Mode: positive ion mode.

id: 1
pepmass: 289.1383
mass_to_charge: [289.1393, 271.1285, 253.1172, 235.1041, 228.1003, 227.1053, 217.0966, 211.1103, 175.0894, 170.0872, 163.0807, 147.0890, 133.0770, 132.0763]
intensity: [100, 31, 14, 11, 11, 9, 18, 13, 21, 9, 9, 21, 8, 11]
Tentative composition C12H21N2O6+. tR 38 s.

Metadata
Organism: Mus musculus
MS platform: maXis
Preparation in this study: Tissue and fecal extracts in solvent, with extraction solvent blanks, pooled QC and dilution series; LC-MS on a maXis QTOF.
Study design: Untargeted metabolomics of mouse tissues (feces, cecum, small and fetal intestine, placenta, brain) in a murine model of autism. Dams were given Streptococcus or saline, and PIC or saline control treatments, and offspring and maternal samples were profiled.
Material: feces
Treatment: control with PIC
Data set: CalTech murine model autism study
Tags: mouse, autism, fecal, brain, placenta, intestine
